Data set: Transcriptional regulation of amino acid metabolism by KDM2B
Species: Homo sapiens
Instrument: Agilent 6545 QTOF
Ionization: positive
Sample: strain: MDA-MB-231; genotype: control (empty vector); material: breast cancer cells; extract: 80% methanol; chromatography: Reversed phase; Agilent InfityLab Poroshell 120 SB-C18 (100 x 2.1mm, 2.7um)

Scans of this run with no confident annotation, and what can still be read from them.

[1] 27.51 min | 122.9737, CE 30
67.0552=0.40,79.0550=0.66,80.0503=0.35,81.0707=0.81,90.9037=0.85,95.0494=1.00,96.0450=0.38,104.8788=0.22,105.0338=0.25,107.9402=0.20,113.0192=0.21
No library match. No confident formula.

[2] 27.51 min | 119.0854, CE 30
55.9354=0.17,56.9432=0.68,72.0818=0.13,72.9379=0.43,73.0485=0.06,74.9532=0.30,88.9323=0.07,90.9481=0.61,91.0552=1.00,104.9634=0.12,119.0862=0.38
Composition C9H11+; not identified further. Possibly formed in the source. Some main peaks are unassigned, so the spectrum may be mixed. The spectrum may be mixed.

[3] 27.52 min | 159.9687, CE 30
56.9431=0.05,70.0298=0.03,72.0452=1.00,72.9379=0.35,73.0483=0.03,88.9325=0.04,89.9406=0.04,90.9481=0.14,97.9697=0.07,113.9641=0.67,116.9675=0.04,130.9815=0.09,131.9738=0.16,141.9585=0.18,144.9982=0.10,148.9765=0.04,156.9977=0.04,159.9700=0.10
Reads as inorganic or metal-containing ion. This scan alone may not settle the call. (p = 0.78)

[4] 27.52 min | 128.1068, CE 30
55.0552=0.53 C4H7+ (C3H7NO lost),69.0707=0.31 C5H9+ (C2H5NO lost),75.9766=0.26,83.0862=1.00 C6H11+ (CH3NO lost),84.0447=0.30 C4H6NO+ (C3H8 lost),128.1066=0.65 C7H14NO+ precursor
Tentatively N-Cyclohexylformamide, O=CNC1CCCCC1 (C7H13NO, [M+H]+). (p = 0.52).
Structure candidates for C7H13NO [M+H]+, most likely first: N-Cyclohexylformamide, O=CNC1CCCCC1 (0.52); 4,4,5-trimethylpyrrolidin-2-one, CC1NC(=O)CC1(C)C (0.03); Cyclohexanecarboxamide, NC(=O)C1CCCCC1 (0.03); something else (0.42)

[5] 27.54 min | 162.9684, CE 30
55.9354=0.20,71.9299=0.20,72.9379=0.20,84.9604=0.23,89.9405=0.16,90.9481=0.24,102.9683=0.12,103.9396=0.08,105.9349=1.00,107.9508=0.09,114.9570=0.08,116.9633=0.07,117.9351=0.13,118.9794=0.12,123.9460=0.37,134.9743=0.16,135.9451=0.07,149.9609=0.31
Reads as inorganic or metal-containing ion. (p = 0.80)

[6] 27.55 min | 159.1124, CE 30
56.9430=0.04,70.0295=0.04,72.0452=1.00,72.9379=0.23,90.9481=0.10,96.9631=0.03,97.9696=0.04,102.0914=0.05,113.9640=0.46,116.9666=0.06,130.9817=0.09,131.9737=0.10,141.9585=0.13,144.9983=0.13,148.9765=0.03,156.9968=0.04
Ion C7H15N2O2+, likely [M+H]+ of C7H14N2O2; structure open.

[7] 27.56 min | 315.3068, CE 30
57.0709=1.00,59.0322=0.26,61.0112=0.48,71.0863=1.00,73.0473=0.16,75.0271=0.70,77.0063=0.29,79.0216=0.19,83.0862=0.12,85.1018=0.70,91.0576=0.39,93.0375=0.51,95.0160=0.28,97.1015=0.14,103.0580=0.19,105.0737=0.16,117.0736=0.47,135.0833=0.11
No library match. No confident formula. Low-mass fragments fit 97.1015 C7H13+, 85.1018 C6H13+, 83.0862 C6H11+, 71.0863 C5H11+.

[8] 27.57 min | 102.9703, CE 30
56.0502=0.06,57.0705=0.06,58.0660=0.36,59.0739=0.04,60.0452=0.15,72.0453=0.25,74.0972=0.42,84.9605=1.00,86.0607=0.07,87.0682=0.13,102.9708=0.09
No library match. No confident formula. Precursor loses H2O to 84.9605.
